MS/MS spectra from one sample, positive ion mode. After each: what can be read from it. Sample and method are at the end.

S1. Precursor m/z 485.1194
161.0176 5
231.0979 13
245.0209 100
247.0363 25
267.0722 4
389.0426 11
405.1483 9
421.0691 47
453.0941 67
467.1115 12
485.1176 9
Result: Precursor loses CH4O to 453.0941. Candidate ion formulas, none certain: C24H25N2O5S2+ (100% of fragment height). If right, neutral C24H24N2O5S2, [M+H]+. Assuming C24H25N2O5S2+: main product ions: 467.1115 C24H23N2O4S2+, 453.0941 C23H21N2O4S2+, 421.0691 C22H17N2O3S2+, 389.0426 C21H13N2O2S2+, 245.0209 C12H9N2S2+, 161.0176 C8H5N2S+. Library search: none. Retention 287 s.

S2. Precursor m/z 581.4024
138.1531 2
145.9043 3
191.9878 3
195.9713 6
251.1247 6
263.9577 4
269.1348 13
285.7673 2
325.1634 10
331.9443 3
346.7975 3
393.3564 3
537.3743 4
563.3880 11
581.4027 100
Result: Tentative composition C31H58NaO8+. This ion alone may not settle the call. Retention 541 s.

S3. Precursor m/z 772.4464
81.0341 19 C5H5O+
81.0706 20 C6H9+
93.0702 18 C7H9+
95.0497 15 C6H7O+
107.0859 14 C8H11+
119.0858 15 C9H11+
121.1016 15 C9H13+
193.1226 29 C12H17O2+
211.1332 32 C12H19O3+
223.1330 19 C13H19O3+
267.1596 16 C15H23O4+
283.1532 25
285.1689 27
291.1945 100
365.2334 20 C21H33O5+
477.2854 20 C27H41O7+
557.3480 26
575.3578 26 C33H51O8+ (C6H15NO6 lost)
Result: Likely formula C39H62O14 ([M+NH4]+, ion C39H66NO14+). Retention 313 s.

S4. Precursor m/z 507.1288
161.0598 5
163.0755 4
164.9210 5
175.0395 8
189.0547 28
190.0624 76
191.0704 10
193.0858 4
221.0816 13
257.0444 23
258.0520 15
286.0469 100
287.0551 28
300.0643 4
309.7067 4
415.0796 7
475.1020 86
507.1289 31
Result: Candidate ion formulas, none certain: C27H23O10+ (84% of fragment height). Assuming C27H23O10+: assigned ions: 475.1020 C26H19O9+, 287.0551 C15H11O6+, 257.0444 C14H9O5+, 221.0816 C12H13O4+, 191.0704 C11H11O3+, 189.0547 C11H9O3+, 175.0395 C10H7O3+, 161.0598 C10H9O2+. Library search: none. Retention 346 s.

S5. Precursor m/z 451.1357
109.1016 4
119.0853 2
187.1479 2
198.0297 2
213.0515 14
217.0836 31 C11H14NaO3+
229.0461 3
245.0782 100 C12H14NaO4+
395.1498 2
423.1378 4
451.1363 10 C23H24NaO8+ precursor
Result: Tentative composition C23H24NaO8+. Retention 292 s.

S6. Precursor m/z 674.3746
79.0549 14 C6H7+
81.0340 37 C5H5O+
81.0705 19 C6H9+
91.0548 26 C7H7+
93.0704 18 C7H9+
95.0496 17 C6H7O+
105.0703 23 C8H9+
119.0859 15 C9H11+
131.0856 13 C10H11+
133.1013 29 C10H13+
147.1169 14 C11H15+
157.1010 35 C12H13+
175.1120 22 C12H15O+
193.1225 57 C12H17O2+
211.1329 42 C12H19O3+
267.1590 100 C15H23O4+
459.2737 99
477.2835 43
Result: Likely formula C33H52O13 ([M+NH4]+, ion C33H56NO13+). Retention 275 s.

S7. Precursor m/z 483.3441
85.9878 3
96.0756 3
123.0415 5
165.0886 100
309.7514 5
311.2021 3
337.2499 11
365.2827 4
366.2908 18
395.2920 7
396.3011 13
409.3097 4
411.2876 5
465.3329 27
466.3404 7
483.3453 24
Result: Candidate ion formulas, none certain: C29H48NaO4+ (69% of fragment height). If right, neutral C29H48O4, [M+Na]+. Assuming C29H48NaO4+: main product ions: 411.2876 C25H40NaO3+, 395.2920 C25H40NaO2+, 365.2827 C24H38NaO+, 337.2499 C22H34NaO+, 165.0886 C8H14NaO2+, 123.0415 C5H8NaO2+. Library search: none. Retention 491 s.

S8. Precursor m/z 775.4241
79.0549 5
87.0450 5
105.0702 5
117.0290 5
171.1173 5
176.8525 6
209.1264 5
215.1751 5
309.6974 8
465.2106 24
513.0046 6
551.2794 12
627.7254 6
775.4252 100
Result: Tentative composition C40H64NaO13+. A better scan would help confirm this. Retention 340 s.

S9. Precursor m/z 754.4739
79.0548 40 C6H7+
81.0706 43 C6H9+
91.0547 55 C7H7+
93.0704 72 C7H9+
105.0704 48 C8H9+
119.0857 41 C9H11+
129.0702 26 C10H9+
133.1014 52 C10H13+
145.1017 30 C11H13+
147.1169 100 C11H15+
159.1170 34 C12H15+
161.1324 44 C12H17+
171.1169 53 C13H15+
241.1951 51 C18H25+
259.2058 80 C18H27O+
281.1749 79 C16H25O4+
333.2416 56
539.3751 75
Result: Tentative composition C40H68NO12+. This ion alone may not settle the call. Retention 378 s.

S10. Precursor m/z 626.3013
79.0548 6 C6H7+
81.0705 34 C6H9+
91.0547 7 C7H7+
93.0704 24 C7H9+
95.0860 53 C7H11+
105.0702 34 C8H9+
107.0859 57 C8H11+
109.1015 46 C8H13+
119.0857 29 C9H11+
121.1013 19 C9H13+
123.1169 13 C9H15+
133.1013 24 C10H13+
135.1169 16 C10H15+
147.1168 54 C11H15+
161.1325 20 C12H17+
163.1481 14 C12H19+
175.1481 11 C13H19+
203.1794 100 C15H23+
Result: Likely formula C27H44O15 ([M+NH4]+, ion C27H48NO15+). Retention 226 s.

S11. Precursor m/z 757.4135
78.9131 3
80.0142 4
81.0707 6 C6H9+
91.0548 4 C7H7+
93.0706 5 C7H9+
105.0707 5 C8H9+
194.0500 3
277.9270 3
293.1023 4 C15H17O6+
307.7682 3
309.7525 5
315.1932 6 C18H28NaO3+
348.7708 4
465.2104 22 C22H34NaO9+
533.2740 14
757.4138 100 C40H62NaO12+ precursor
Result: Tentative composition C40H62NaO12+. Retention 388 s.

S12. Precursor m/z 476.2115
85.0290 7 C4H5O2+
87.0446 10 C4H7O2+
95.0860 9 C7H11+
97.0289 15 C5H5O2+
105.0703 5 C8H9+
109.1015 10 C8H13+
115.0392 21 C5H7O3+
119.0858 22 C9H11+
133.0496 12 C5H9O4+
133.1013 24 C10H13+
135.1169 6 C10H15+
137.0598 3
137.0961 6 C9H13O+
147.1168 5 C11H15+
151.1483 3
165.0911 9 C10H13O2+
175.1482 100 C13H19+
193.1588 18 C13H21O+
Result: [M+NH4]+ of C21H30O11; a weak lead is 2-Methoxy-4-allylphenyl 6-O-apio-furanosyl-glucopyranoside, C=CCc1ccc(OC2OC(COC3OCC(O)(CO)C3O)C(O)C(O)C2O)c(OC)c1 or something close to it. Retention 212 s.
Structure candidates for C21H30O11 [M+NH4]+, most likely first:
  2-Methoxy-4-allylphenyl 6-O-apio-furanosyl-glucopyranoside, C=CCc1ccc(OC2OC(COC3OCC(O)(CO)C3O)C(O)C(O)C2O)c(OC)c1 (54%)
  something else (46%)

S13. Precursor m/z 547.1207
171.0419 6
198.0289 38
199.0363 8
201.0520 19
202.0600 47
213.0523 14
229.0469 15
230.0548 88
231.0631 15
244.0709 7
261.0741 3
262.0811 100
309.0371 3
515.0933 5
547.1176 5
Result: Candidate ion formulas, none certain: C27H24NaO11+ (93% of fragment height); C16H29N4O13P2+ (98% of fragment height). If right, neutral C27H24O11, [M+Na]+. Assuming C27H24NaO11+: main product ions: 231.0631 C11H12NaO4+, 229.0469 C11H10NaO4+, 213.0523 C11H10NaO3+, 201.0520 C10H10NaO3+, 199.0363 C10H8NaO3+, 171.0419 C9H8NaO2+. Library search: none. Retention 283 s.

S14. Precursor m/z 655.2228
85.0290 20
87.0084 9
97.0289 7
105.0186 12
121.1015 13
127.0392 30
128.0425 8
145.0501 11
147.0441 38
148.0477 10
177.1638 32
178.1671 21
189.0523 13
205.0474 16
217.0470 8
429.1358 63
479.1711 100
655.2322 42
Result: Fragments with one fitting formula: 145.0501 C6H9O4+, 127.0392 C6H7O3+, 121.1015 C9H13+, 105.0186 C3H5O4+, 97.0289 C5H5O2+, 87.0084 C3H3O3+, 85.0290 C4H5O2+. No confident formula. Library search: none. Retention 218 s.

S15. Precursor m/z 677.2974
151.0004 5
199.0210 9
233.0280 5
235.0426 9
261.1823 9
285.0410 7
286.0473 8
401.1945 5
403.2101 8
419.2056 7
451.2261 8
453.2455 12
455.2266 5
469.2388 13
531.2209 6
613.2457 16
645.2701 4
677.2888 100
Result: No confident formula. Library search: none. Retention 230 s.

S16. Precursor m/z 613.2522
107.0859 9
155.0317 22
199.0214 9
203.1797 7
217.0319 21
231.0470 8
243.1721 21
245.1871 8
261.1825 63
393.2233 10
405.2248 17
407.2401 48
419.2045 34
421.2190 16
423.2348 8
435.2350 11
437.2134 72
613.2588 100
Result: Fragments with one fitting formula: 107.0859 C8H11+. No confident formula. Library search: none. Retention 233 s.

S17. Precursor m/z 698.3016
79.0549 4 C6H7+
81.0340 2
81.0705 4
91.0547 2
107.0492 3
107.0859 43 C8H11+
109.0289 3
127.0389 4
135.0805 34 C9H11O+
153.0910 17 C9H13O2+
163.0753 100 C10H11O2+
181.0859 18 C10H13O3+
265.1433 2
307.1171 4 C16H19O6+
309.1330 28 C16H21O6+
325.1282 7 C16H21O7+
327.1437 35 C16H23O7+
499.1788 2
Result: Tentative composition C33H48NO15+. Retention 284 s.

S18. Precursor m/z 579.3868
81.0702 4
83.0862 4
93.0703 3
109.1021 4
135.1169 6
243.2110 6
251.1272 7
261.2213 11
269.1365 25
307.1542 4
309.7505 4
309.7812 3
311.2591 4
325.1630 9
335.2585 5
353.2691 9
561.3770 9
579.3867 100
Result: Precursor loses H2O to 561.3770. Candidate ion formulas, none certain: C31H56NaO8+ (79% of fragment height). If right, neutral C31H56O8, [M+Na]+. Assuming C31H56NaO8+: fragment formulas: 561.3770 C31H54NaO7+, 353.2691 C21H37O4+, 335.2585 C21H35O3+, 325.1630 C15H26NaO6+, 311.2591 C19H35O3+, 307.1542 C17H23O5+, 269.1365 C12H22NaO5+, 261.2213 C18H29O+, 243.2110 C18H27+, 135.1169 C10H15+, 109.1021 C8H13+, 93.0703 C7H9+, 83.0862 C6H11+, 81.0702 C6H9+. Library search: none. Retention 504 s.

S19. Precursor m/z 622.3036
81.0706 48 C6H9+
93.0704 28 C7H9+
95.0860 52 C7H11+
105.0703 44 C8H9+
107.0859 55 C8H11+
109.1015 41 C8H13+
119.0858 85 C9H11+
121.1012 24 C9H13+
133.1012 47 C10H13+
135.1169 48 C10H15+
147.0441 13 C9H7O2+
147.1168 57 C11H15+
159.1167 20 C12H15+
161.1326 65 C12H17+
175.1481 23 C13H19+
189.1638 100 C14H21+
203.1795 82 C15H23+
217.1585 26 C15H21O+
Result: Tentative composition C28H48NO14+. Retention 258 s.

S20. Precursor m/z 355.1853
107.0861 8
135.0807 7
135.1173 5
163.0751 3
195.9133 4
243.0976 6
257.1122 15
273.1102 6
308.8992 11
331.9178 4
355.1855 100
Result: Fragments with one fitting formula: 135.1173 C10H15+, 135.0807 C9H11O+, 107.0861 C8H11+. No confident formula. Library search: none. Retention 311 s.

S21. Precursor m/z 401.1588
81.0705 27 C6H9+
85.0290 30 C4H5O2+
93.0702 27 C7H9+
95.0861 19 C7H11+
107.0495 20 C7H7O+
107.0859 34 C8H11+
119.0859 27 C9H11+
123.0446 17 C7H7O2+
127.0390 18 C6H7O3+
135.1169 38 C10H15+
167.0703 67 C9H11O3+
217.0858 37 C13H13O3+ (C9H12O4 lost)
291.1018 17 C19H15O3+ (C3H10O4 lost)
315.0861 67 C17H15O6+ (C5H10O lost)
330.1096 100 C18H18O6+•
343.1147 19
351.1228 27 C21H19O5+ (CH6O2 lost)
383.1480 60
Result: Tentative composition C22H25O7+. Retention 209 s.

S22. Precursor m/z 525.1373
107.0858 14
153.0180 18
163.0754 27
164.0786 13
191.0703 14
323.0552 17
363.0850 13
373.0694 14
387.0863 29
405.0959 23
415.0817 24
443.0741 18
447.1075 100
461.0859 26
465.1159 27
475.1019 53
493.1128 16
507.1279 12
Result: Precursor loses H2O to 507.1279, CH4O to 493.1128, C2H4O2 to 465.1159, C6H10O5 to 363.0850. Fragments with one fitting formula: 107.0858 C8H11+. Candidate ion formulas, none certain: C25H26NaO11+ (93% of fragment height). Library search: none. Retention 269 s.

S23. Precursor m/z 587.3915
105.0153 4
251.1257 10 C12H20NaO4+
307.1511 15 C15H24NaO5+
585.8737 4
587.3917 100 C33H56NaO7+ precursor
Result: Tentative composition C33H56NaO7+. Retention 548 s.

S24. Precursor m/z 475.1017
153.0185 6 C7H5O4+
159.0441 4 C10H7O2+
191.0697 8 C11H11O3+
209.1146 4
227.0162 4
257.0454 4 C14H9O5+
305.0819 4 C19H13O4+ (C7H6O5 lost)
341.0803 3
369.0754 12 C23H13O5+ (C3H6O4 lost)
372.0620 15
387.0860 45 C23H15O6+ (C3H4O3 lost)
397.0705 5 C24H13O6+ (C2H6O3 lost)
398.1318 6
400.0588 6 C23H12O7+•
415.0808 21 C24H15O7+ (C2H4O2 lost)
428.0522 5
443.0759 40 C25H15O8+ (CH4O lost)
475.1019 100 C26H19O9+ precursor
Result: Tentative composition C26H19O9+. Retention 285 s.
Structure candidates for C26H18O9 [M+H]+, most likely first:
  CC(=O)Cc1cc2c(c(O)c1C(=O)O)-c1cc3c(c(O)c1CC2)C(=O)c1c(O)cc(O)cc1C3=O (30%)
  COC(=O)Cc1c(-c2ccccc2)oc2cc(O)c3c(=O)c(O)c(-c4ccc(O)c(O)c4)oc3c12 (8%)
  something else (62%)

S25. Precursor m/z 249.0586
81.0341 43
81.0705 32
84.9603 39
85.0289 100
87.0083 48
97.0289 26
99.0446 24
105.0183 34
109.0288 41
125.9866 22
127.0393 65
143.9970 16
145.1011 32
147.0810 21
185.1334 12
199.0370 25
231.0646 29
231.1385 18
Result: Fragments with one fitting formula: 145.1011 C11H13+, 109.0288 C6H5O2+, 105.0183 C3H5O4+, 99.0446 C5H7O2+, 97.0289 C5H5O2+, 87.0083 C3H3O3+, 85.0289 C4H5O2+, 81.0705 C6H9+, 81.0341 C5H5O+. Candidate ion formulas, none certain: C13H13O3S+ (64% of fragment height). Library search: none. Retention 272 s.

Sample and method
Sample origin: Stachytarpheta cayennensis
Instrument: Q Exactive
Latitude and longitude as deposited: 21.62 N, 158.02 W
Method: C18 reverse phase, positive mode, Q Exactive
Material: plant
Extract: methanol-water (4:1)
Data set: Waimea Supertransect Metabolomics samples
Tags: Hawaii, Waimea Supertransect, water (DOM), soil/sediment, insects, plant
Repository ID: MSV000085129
